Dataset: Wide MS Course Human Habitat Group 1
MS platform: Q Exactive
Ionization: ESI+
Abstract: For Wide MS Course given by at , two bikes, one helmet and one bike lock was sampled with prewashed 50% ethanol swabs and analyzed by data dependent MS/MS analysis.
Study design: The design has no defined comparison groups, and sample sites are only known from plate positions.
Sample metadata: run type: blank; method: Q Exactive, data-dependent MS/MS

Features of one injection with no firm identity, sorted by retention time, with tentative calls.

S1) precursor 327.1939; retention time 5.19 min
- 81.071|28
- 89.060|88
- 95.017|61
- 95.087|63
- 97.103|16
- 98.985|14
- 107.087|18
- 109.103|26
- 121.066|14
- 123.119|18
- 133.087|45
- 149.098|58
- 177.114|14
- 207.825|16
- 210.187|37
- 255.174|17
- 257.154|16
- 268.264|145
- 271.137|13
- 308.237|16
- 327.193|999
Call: Low-mass fragments fit 107.087 C8H11+, 89.060 C4H9O2+.

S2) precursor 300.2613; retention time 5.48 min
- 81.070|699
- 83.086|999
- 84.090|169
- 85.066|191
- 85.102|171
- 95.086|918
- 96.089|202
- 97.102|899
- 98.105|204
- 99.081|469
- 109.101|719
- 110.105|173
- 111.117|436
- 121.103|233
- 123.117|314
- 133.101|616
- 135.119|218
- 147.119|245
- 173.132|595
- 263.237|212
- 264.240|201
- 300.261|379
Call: C18H35O3+; most likely C18H34O3 as [M+H]+. No structure assigned. The selected precursor is its M+1 isotope peak. Estimated probability 0.75.

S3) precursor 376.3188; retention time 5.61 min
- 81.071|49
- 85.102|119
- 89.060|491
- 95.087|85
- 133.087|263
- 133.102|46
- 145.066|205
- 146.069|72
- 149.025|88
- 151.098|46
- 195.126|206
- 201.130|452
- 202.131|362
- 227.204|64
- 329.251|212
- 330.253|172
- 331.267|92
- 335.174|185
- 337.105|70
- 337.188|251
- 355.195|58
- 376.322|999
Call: Low-mass fragments fit 133.102 C10H13+, 95.087 C7H11+, 89.060 C4H9O2+, 85.102 C6H13+, 81.071 C6H9+.

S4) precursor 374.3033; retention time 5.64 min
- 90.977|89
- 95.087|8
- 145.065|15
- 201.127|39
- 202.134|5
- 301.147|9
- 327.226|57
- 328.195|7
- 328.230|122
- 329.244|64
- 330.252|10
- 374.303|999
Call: The ion is C22H41NNaO2+. Another ion of the same compound would help confirm this.

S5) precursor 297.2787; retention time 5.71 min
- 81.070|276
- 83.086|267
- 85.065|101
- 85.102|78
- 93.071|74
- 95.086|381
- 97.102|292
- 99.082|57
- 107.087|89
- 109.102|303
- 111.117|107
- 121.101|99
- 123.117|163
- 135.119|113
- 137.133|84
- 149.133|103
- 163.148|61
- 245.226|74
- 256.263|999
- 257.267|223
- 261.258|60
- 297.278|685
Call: C19H37O2+; most likely C19H36O2 as [M+H]+. No structure assigned. Estimated probability 0.85.
Peak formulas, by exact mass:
  81.070: C6H9+
  83.086: C6H11+
  85.065: C5H9O+
  85.102: C6H13+
  95.086: C7H11+
  97.102: C7H13+
  109.102: C8H13+
  111.117: C8H15+
  121.101: C9H13+
  123.117: C9H15+
  137.133: C10H17+
  149.133: C11H17+
  163.148: C12H19+
  245.226: C18H29+ (CH8O2 lost)
  261.258: C19H33+ (2 H2O lost)
  297.278: C19H37O2+ (precursor)

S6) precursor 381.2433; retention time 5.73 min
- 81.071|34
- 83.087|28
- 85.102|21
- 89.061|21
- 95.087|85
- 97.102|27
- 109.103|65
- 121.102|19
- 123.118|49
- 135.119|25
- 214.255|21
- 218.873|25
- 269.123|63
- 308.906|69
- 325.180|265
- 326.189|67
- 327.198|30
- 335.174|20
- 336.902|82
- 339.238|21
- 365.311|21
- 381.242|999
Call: Low-mass fragments fit 123.118 C9H15+, 121.102 C9H13+, 97.102 C7H13+, 89.061 C4H9O2+.

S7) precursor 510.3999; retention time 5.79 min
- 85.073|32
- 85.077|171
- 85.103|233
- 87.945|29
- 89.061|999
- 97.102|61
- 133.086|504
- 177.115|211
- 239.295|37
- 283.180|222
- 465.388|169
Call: The ion is C26H56NO8+. This scan alone may not settle the call.

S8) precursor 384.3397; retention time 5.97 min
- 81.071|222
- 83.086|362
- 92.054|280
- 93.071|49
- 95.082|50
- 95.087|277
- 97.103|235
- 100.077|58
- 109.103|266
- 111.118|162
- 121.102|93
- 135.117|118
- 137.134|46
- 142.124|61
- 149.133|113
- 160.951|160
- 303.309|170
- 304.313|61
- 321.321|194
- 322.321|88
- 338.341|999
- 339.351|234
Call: Low-mass fragments fit 149.133 C11H17+, 135.117 C10H15+, 121.102 C9H13+, 83.086 C6H11+.

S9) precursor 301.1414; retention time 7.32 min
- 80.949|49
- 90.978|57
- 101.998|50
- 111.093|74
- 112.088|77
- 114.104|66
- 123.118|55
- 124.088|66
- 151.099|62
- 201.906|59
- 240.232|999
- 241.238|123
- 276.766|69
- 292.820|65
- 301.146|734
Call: Low-mass fragments fit 123.118 C9H15+, 111.093 C6H11N2+.

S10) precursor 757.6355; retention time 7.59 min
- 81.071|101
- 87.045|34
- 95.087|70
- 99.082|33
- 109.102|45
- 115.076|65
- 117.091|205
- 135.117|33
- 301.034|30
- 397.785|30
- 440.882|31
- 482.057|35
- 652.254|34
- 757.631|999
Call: Low-mass fragments fit 135.117 C10H15+, 117.091 C6H13O2+, 115.076 C6H11O2+.

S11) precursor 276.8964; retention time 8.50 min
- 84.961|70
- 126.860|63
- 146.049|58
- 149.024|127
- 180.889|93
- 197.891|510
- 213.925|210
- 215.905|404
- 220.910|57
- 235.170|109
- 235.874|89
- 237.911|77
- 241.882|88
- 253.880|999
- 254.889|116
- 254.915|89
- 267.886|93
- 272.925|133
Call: Reads as inorganic or metal-containing ion. Estimated probability 0.80.
